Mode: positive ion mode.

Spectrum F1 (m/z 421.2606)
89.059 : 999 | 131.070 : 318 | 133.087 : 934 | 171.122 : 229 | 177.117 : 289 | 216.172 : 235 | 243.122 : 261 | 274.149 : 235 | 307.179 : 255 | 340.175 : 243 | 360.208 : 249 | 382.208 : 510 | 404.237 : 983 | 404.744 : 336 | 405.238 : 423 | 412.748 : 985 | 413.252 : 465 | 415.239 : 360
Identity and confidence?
Losses from the precursor: NH3 to 404.237. By mass alone: 89.059 C4H9O2+. Possible markers: 89.059 (polyethylene glycol unit). Elutes at 3.2 min.

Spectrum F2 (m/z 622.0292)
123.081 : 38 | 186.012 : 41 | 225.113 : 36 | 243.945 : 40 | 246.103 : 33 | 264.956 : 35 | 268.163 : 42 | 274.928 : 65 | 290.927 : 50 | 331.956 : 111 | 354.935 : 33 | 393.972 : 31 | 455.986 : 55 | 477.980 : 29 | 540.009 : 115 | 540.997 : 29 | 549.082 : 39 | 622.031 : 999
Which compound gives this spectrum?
Unassigned. Elutes at 2.2 min.

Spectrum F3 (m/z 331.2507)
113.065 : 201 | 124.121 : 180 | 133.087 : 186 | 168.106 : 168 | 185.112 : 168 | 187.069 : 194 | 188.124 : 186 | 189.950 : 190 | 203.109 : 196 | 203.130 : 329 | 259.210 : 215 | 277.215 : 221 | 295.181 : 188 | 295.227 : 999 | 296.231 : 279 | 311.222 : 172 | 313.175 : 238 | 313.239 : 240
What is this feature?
Losses from the precursor: H2O to 313.239. Candidate ion formulas, none certain: C18H35O5+, score 0.37. Elutes at 4.5 min.

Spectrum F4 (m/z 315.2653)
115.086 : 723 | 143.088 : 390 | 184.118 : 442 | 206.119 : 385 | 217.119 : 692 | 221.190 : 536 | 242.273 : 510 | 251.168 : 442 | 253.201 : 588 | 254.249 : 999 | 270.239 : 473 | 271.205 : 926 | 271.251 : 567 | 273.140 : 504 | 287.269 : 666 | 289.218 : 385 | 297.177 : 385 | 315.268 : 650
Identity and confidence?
Losses from the precursor: CO to 287.269. By mass alone: 115.086 C5H11N2O+. Elutes at 5.1 min.

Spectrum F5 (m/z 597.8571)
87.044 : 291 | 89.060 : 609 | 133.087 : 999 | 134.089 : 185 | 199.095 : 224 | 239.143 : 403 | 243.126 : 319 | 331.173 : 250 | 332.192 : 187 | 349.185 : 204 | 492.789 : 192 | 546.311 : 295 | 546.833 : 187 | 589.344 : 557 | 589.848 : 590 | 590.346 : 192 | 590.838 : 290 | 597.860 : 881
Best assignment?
By mass alone: 89.060 C4H9O2+, 87.044 C4H7O2+. Possible markers: 89.060 (polyethylene glycol unit). Elutes at 3.3 min.

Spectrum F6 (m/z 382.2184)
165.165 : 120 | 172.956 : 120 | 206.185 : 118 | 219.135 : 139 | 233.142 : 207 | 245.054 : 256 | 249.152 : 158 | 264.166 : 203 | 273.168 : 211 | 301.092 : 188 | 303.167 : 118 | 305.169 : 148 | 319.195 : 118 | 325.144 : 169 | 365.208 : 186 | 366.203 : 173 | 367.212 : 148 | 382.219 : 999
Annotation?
Losses from the precursor: C6H8O6 to 206.185. By mass alone: 165.165 C12H21+. Elutes at 4.0 min.

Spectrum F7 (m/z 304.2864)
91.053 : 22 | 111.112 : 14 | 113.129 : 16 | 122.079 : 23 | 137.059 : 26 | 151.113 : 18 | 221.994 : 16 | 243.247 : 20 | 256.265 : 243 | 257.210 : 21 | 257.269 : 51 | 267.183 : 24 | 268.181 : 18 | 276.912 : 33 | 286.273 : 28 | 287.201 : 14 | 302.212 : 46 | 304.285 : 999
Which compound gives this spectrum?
Candidate ion formulas, none certain: C17H38NO3+, score 0.52. If right, neutral C17H37NO3, [M+H]+. Assuming C17H38NO3+: main product ions: 286.273 C17H36NO2+, 256.265 C16H34NO+, 151.113 C10H15O+, 91.053 C7H7+. Elutes at 5.0 min.

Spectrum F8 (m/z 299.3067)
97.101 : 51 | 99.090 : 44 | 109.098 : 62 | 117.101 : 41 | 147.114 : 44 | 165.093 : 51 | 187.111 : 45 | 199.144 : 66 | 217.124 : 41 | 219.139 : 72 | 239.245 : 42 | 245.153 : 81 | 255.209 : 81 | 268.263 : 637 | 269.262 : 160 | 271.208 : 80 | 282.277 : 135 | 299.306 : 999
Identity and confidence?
Ion C18H39N2O+, likely [M+H]+ of C18H38N2O; structure open. Estimated probability 0.81. Elutes at 5.3 min.
Assigned peaks: 97.101 = C7H13+ | 99.090 = C5H11N2+ | 117.101 = C5H13N2O+ | 268.263 = C17H34NO+ (loss of CH5N) | 282.277 = C18H36NO+ (loss of NH3) | 299.306 = precursor

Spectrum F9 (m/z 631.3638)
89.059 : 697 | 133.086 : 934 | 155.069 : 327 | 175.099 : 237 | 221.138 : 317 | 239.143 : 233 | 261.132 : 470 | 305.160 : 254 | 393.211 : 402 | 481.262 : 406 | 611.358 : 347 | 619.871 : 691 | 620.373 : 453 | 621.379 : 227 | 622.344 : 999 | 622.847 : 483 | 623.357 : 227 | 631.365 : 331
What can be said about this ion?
Losses from the precursor: HF to 611.358. By mass alone: 89.059 C4H9O2+. Possible markers: 89.059 (polyethylene glycol unit). Elutes at 3.4 min.

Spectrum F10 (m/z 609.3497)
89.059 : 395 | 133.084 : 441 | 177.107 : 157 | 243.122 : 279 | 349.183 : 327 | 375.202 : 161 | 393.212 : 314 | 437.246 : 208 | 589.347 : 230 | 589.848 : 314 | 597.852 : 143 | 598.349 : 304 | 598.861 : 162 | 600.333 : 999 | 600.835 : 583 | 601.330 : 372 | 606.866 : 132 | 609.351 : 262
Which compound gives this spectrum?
Losses from the precursor: HF to 589.347. By mass alone: 89.059 C4H9O2+. Possible markers: 89.059 (polyethylene glycol unit). Elutes at 3.3 min.

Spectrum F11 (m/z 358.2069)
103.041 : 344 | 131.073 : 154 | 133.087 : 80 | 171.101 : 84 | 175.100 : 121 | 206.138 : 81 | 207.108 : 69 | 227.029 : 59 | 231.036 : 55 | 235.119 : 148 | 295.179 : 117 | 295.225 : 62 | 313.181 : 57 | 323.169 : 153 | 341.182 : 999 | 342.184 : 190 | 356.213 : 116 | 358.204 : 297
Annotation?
Best ion formula, uncertain: C15H28N5O5+. Estimated probability 0.57. Elutes at 2.2 min.
Assigned peaks: 133.087 = C6H13O3+ | 171.101 = C9H15O3+ | 207.108 = C6H15N4O4+ | 295.179 = C14H23N4O3+ (loss of CH5NO2) | 323.169 = C15H23N4O4+ (loss of H2O + NH3) | 341.182 = C15H25N4O5+ (loss of NH3) | 358.204 = precursor

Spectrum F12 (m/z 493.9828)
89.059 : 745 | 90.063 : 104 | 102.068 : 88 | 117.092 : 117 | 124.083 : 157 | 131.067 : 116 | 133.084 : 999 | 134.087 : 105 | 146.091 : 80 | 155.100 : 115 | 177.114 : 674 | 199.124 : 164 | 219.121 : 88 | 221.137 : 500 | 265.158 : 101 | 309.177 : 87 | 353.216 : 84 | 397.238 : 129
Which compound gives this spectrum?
By mass alone: 89.059 C4H9O2+. Possible markers: 89.059 (polyethylene glycol unit). Elutes at 3.8 min.

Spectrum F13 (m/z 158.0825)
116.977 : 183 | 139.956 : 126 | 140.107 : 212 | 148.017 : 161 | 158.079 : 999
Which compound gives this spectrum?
Best ion formula, uncertain: C7H12NO3+. This scan alone may not settle the call. Elutes at 1.7 min.

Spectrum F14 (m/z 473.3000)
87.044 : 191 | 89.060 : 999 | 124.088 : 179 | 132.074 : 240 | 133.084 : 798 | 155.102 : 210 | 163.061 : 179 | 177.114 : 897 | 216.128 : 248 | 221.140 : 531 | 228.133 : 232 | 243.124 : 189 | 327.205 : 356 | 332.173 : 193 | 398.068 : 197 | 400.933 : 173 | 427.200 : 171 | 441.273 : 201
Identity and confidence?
Losses from the precursor: CH4O to 441.273. By mass alone: 89.060 C4H9O2+, 87.044 C4H7O2+. Possible markers: 89.060 (polyethylene glycol unit). Elutes at 3.7 min.

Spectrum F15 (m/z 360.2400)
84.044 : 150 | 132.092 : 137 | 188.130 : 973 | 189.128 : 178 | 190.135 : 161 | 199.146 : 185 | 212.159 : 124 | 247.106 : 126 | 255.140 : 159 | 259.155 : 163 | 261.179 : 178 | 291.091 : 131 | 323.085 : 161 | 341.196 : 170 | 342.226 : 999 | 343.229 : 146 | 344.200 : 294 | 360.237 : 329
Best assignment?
Candidate ion formulas, none certain: C18H34NO6+, score 0.74. If right, neutral C18H33NO6, [M+H]+. Assuming C18H34NO6+: main product ions: 342.226 C18H32NO5+, 259.155 C13H23O5+, 199.146 C15H19+, 189.128 C13H17O+, 188.130 C9H18NO3+, 84.044 C4H6NO+. Elutes at 4.0 min.

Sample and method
Organism: Homo sapiens
Acquired on: maXis
Preparation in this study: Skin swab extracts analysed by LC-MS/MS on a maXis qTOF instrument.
This injection: material: skin swab extract
Project: skin swabs
Repository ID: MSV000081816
